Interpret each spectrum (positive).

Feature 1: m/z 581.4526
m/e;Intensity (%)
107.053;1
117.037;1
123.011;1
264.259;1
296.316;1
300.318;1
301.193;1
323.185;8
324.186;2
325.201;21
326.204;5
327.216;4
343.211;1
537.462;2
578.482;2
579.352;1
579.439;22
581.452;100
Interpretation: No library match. Ranked ion formulas (unconfirmed): C33H61N2O6+ (score 0.17, explains 55%). Eluted at 635 s.

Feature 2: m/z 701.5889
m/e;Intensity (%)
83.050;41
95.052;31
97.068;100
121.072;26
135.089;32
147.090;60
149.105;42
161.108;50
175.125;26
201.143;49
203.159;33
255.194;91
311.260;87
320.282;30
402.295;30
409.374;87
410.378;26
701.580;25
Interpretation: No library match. Formula: undetermined. Small ions: 161.108 C10H13N2+. Eluted at 637 s.

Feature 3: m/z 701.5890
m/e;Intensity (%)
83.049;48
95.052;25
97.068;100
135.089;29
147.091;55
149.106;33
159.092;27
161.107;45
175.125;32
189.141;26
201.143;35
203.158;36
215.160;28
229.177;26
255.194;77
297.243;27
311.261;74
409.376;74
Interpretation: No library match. Formula: undetermined. Small ions: 161.107 C10H13N2+, 83.049 C5H7O+. Eluted at 638 s.

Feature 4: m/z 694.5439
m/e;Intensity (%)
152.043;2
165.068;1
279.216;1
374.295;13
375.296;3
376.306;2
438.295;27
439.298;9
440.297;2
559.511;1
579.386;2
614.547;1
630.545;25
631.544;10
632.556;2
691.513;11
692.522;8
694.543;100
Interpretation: Reads as inorganic or metal-containing ion. A better scan would help confirm this. Eluted at 639 s.

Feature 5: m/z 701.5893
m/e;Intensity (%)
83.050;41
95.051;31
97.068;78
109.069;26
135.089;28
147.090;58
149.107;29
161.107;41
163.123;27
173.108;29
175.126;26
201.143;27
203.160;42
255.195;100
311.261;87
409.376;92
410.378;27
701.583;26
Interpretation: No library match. Formula: undetermined. Small ions: 173.108 C11H13N2+, 163.123 C10H15N2+, 161.107 C10H13N2+, 83.050 C5H7O+. Eluted at 640 s.

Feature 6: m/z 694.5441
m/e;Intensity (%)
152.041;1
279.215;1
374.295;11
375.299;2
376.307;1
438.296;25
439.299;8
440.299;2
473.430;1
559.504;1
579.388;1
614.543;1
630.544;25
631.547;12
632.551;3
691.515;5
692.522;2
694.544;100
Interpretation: Reads as inorganic or metal-containing ion. A better scan would help confirm this. Eluted at 640 s.

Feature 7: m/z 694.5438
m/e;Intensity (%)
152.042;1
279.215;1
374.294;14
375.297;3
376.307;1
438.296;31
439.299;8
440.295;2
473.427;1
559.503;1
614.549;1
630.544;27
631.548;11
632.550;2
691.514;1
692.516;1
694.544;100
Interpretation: Reads as inorganic or metal-containing ion. A better scan would help confirm this. Eluted at 642 s.

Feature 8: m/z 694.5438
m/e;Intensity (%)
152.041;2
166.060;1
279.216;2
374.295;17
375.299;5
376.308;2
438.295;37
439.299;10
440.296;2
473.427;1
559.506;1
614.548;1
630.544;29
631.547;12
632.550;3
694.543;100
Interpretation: Reads as inorganic or metal-containing ion. A better scan would help confirm this. Eluted at 645 s.

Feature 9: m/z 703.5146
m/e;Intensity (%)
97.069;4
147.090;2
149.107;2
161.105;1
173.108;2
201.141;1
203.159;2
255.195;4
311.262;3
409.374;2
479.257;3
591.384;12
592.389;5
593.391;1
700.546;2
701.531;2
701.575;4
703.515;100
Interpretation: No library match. Formula: undetermined. Small ions: 149.107 C9H13N2+. Eluted at 653 s.

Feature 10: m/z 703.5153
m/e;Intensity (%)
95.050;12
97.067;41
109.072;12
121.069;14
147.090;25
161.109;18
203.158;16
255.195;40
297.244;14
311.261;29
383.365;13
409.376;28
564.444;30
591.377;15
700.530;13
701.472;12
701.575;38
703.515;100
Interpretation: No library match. Formula: undetermined. Eluted at 656 s.

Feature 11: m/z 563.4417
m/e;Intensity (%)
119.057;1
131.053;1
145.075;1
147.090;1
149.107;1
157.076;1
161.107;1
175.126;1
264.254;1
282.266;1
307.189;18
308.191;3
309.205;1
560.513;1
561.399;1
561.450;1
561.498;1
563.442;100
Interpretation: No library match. Formula: undetermined. Small ions: 161.107 C10H13N2+, 157.076 C10H9N2+, 149.107 C9H13N2+. Eluted at 658 s.

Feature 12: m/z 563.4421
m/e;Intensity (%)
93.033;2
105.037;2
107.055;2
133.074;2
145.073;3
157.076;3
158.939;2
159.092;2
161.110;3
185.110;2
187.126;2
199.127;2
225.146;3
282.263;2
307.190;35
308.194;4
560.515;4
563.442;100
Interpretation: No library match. Formula: undetermined. Small ions: 157.076 C10H9N2+, 93.033 C6H5O+. Eluted at 660 s.

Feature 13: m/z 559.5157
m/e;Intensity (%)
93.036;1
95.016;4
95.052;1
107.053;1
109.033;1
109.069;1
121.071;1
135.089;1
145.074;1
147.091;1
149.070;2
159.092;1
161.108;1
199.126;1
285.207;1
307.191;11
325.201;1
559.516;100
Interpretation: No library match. Formula: undetermined. Small ions: 161.108 C10H13N2+. Eluted at 668 s.

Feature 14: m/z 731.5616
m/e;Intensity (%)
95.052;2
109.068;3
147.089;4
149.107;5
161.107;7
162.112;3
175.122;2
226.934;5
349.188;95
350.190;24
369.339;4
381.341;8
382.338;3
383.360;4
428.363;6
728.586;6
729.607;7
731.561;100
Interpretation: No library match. Formula: undetermined. Small ions: 161.107 C10H13N2+, 149.107 C9H13N2+. Eluted at 686 s.

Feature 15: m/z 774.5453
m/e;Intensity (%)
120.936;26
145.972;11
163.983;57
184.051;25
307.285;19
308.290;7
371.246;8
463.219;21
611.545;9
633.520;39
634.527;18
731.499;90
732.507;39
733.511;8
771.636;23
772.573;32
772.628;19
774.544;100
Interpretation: Tentatively the lipid PE O-38:5 (C43H78NO7P, [M+Na]+). Another ion of the same compound would help confirm this. Eluted at 729 s.
Peak assignments: 184.051 C12H8O2+• | 633.520 C41H70NaO3+ | 731.499 C41H73NaO7P+ (loss of C2H5N) | 732.507 C41H74NaO7P+• | 774.544 precursor

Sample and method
Organism or sample type: Sarcophyton glaucum
MS platform: maXis
Material: soft coral tissue, dried
Genotype: clade F
Extract: dichloromethane-methanol (1:1)
Latitude and longitude as deposited: 7.83 N, 134.52 E
Method: C18 reverse phase, ESI positive, maXis
Study: Sarcophyton coral samples from Palau
Repository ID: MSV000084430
